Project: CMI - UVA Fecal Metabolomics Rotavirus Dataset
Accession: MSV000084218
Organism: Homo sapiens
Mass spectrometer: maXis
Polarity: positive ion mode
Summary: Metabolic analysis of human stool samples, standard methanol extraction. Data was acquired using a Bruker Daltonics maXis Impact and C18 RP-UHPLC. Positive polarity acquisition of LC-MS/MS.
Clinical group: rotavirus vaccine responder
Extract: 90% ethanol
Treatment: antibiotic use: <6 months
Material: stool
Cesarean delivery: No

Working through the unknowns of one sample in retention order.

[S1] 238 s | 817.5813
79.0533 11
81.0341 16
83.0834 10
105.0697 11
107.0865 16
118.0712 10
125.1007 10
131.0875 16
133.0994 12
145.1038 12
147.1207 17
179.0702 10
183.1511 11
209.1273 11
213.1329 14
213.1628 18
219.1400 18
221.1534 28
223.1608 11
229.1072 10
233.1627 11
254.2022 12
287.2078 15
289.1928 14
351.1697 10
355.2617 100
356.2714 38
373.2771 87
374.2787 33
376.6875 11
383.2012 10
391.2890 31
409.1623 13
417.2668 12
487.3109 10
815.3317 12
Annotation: Ion formula C48H81O10+; adduct and structure open. This scan alone may not settle the call.

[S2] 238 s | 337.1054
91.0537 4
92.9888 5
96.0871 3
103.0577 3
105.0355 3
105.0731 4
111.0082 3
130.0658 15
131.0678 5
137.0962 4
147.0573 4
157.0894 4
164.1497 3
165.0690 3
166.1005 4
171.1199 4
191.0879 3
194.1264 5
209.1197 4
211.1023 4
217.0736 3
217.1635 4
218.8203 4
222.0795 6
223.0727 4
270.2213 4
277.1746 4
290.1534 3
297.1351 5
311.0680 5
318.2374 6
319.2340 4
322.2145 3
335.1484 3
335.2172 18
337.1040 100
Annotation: Tentative composition C18H18NaO5+. Another ion of the same compound would help confirm this.

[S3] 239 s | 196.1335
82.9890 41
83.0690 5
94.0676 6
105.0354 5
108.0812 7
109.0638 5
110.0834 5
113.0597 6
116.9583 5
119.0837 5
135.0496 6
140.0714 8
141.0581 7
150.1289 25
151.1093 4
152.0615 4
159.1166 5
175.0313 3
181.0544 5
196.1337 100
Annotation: Tentative composition C11H18NO2+.

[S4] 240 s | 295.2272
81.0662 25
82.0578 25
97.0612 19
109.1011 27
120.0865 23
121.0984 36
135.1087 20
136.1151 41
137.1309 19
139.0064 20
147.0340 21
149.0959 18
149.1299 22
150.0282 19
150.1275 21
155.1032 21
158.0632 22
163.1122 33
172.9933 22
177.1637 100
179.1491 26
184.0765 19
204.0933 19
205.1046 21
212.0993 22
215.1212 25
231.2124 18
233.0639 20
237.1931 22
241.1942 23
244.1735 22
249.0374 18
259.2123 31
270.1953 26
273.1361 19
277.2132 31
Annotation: Mass differences fit 3 H2O to 241.1942. Small ions: 163.1122 C11H15O+, 109.1011 C8H13+. Formula: undetermined. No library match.

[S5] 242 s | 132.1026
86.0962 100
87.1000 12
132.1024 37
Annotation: Ion C6H14NO2+, likely [M+H]+ of C6H13NO2; structure open. Class: Carboxylic acids and derivatives. This scan alone may not settle the call. (p = 0.92).
Peaks:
132.1024: C6H14NO2+ precursor
86.0962: C5H12N+ (loss of CH2O2)
Ranked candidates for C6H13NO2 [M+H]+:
0.09 2-(propylamino)propanoic acid, CCCNC(C)C(=O)O
0.08 Leucine, CC(C)CC(N)C(=O)O
0.83 not listed

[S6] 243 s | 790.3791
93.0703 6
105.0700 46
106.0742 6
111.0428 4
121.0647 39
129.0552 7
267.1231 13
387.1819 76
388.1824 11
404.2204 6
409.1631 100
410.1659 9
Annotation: Small ions: 129.0552 C6H9O3+, 105.0700 C8H9+, 93.0703 C7H9+. Formula: undetermined. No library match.

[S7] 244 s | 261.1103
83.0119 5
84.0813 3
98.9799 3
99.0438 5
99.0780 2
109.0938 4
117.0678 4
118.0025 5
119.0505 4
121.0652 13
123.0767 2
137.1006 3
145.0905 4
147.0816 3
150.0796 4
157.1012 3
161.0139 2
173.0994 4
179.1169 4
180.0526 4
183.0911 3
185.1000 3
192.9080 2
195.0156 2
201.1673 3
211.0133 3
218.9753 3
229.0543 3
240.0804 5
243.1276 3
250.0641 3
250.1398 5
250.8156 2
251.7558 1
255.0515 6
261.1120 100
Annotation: Small ions: 157.1012 C12H13+, 121.0652 C8H9O+, 84.0813 C5H10N+. Possible markers: 84.0813 (lysine or pipecolate immonium). Formula: undetermined. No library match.

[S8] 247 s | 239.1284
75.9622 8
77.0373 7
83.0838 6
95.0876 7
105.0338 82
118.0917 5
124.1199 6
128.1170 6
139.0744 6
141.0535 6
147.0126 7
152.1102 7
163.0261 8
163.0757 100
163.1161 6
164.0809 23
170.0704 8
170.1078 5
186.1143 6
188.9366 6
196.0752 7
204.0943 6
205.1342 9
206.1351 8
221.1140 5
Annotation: Ion C13H19O4+, likely [M+H]+ of C13H18O4; structure open. Class: Benzene and substituted derivatives. This scan alone may not settle the call. (p = 0.93).
Peaks:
163.0757: C10H11O2+ (loss of C3H8O2)
105.0338: C7H5O+
Ranked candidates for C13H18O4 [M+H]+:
0.30 1-(2-hydroxypropoxy)propan-2-yl benzoate, CC(O)COCC(C)OC(=O)c1ccccc1
0.11 3-(3-hydroxypropoxy)propyl benzoate, O=C(OCCCOCCCO)c1ccccc1
0.05 2-(2-hydroxypropoxy)propyl benzoate, CC(O)COC(C)COC(=O)c1ccccc1
0.05 1-(1-hydroxypropan-2-yloxy)propan-2-yl benzoate, CC(CO)OCC(C)OC(=O)c1ccccc1
0.03 2-(1-hydroxypropan-2-yloxy)propyl benzoate, CC(CO)OC(C)COC(=O)c1ccccc1
0.46 not listed

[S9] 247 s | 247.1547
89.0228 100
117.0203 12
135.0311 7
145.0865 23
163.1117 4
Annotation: Ion C12H23O5+, likely [M+H]+ of C12H22O5; structure open. This scan alone may not settle the call. (p = 0.93).
Peaks:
163.1117: C11H15O+ (loss of CH8O4)
145.0865: C7H13O3+
89.0228: C3H5O3+
Ranked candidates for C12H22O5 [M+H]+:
0.17 dibutyl (s)-malate, CCCCOC(=O)CC(O)C(=O)OCCCC
0.05 butyl 2-(2-butoxy-2-oxoethoxy)acetate, CCCCOC(=O)COCC(=O)OCCCC
0.78 not listed

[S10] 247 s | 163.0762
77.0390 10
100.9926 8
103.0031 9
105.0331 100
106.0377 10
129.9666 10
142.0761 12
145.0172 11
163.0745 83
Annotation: Ion C10H11O2+, likely [M+H]+ of C10H10O2; structure open. (p = 0.79).
Peaks:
163.0745: C10H11O2+ precursor
105.0331: C7H5O+ (loss of C3H6O)
77.0390: C6H5+ (loss of C4H6O2)
Ranked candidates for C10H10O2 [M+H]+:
0.27 [6-(2-methoxyethenyl)cyclohexa-2,4-dien-1-ylidene]methanone, COC=CC1C=CC=CC1=C=O
0.13 Benzoylacetone, CC(=O)CC(=O)c1ccccc1
0.11 1-(7-methoxycyclohepta-1,3,4,6-tetraen-1-yl)ethanone, COC1=CC=C=CC=C1C(C)=O
0.05 Allyl benzoate, C=CCOC(=O)c1ccccc1
0.44 not listed

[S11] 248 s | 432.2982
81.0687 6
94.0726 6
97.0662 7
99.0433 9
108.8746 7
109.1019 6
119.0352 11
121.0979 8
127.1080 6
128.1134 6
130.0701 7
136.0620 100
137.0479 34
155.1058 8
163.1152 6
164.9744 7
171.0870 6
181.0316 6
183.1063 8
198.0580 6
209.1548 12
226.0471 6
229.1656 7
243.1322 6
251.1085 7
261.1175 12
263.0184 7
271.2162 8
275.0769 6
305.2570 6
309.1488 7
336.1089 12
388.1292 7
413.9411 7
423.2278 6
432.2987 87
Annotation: Ion C23H38N5O3+, likely [M+H]+ of C23H37N5O3; structure open. Class: Imidazopyrimidines. This scan alone may not settle the call. (p = 0.72).
Peaks:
432.2987: C23H38N5O3+ precursor
271.2162: C18H27N2+
229.1656: C10H21N4O2+
209.1548: C13H21O2+
171.0870: C6H11N4O2+
137.0479: C7H7NO2+•
136.0620: C5H6N5+
121.0979: C4H13N2O2+
119.0352: C5H3N4+
109.1019: C8H13+
99.0433: C5H7O2+
Ranked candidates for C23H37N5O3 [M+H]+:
0.06 O=C(O)CCCCCCCCCCCCCCCCC(=O)Nc1ncnc2nc[nH]c12 (in silico)
0.04 10-(6-aminopurin-9-yl)-8-oxooctadecanoic acid, CCCCCCCCC(CC(=O)CCCCCCC(=O)O)n1cnc2c(N)ncnc21
0.03 9-(6-aminopurin-9-yl)-8-oxooctadecanoic acid, CCCCCCCCCC(C(=O)CCCCCCC(=O)O)n1cnc2c(N)ncnc21
0.87 not listed

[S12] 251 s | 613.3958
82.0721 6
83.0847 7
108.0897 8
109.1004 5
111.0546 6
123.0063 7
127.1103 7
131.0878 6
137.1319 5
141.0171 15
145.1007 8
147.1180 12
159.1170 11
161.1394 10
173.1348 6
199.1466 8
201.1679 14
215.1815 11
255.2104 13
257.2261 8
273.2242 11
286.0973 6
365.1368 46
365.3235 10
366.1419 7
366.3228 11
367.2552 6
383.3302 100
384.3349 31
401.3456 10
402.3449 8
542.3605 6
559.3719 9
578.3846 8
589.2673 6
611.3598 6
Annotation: Ion formula C33H57O10+; adduct and structure open. This scan alone may not settle the call.

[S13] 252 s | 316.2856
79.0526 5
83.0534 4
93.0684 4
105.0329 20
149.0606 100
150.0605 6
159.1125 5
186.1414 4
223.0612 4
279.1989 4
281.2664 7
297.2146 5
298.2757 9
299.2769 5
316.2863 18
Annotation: Tentative composition C18H38NO3+.

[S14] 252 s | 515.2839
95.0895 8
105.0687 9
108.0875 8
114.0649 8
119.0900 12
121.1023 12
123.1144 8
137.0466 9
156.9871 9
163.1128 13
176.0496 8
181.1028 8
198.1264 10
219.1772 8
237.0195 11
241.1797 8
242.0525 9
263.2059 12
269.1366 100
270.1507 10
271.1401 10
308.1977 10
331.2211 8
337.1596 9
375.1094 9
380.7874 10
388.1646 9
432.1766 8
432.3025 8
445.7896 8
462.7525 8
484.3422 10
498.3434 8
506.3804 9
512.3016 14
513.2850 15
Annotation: Tentative composition C24H44NaO10+. (p = 0.57).
Peaks:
269.1366: C12H22NaO5+
241.1797: C14H25O3+
163.1128: C11H15O+
121.1023: C9H13+

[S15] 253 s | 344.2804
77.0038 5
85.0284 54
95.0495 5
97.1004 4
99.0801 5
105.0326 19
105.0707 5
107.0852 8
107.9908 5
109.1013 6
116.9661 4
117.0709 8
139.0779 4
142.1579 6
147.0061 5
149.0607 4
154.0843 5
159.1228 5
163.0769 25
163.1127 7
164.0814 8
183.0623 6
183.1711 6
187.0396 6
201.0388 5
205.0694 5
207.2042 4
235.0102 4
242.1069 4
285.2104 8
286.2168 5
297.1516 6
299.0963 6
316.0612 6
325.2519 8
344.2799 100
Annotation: Tentative composition C19H38NO4+.

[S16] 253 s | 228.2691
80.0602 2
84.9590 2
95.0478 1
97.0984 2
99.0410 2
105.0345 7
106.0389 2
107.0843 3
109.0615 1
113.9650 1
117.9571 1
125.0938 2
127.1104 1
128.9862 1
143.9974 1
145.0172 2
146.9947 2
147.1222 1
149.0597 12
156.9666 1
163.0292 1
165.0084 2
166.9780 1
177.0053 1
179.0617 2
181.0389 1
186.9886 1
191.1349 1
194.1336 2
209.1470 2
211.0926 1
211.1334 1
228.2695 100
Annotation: Tentative composition C15H34N+.
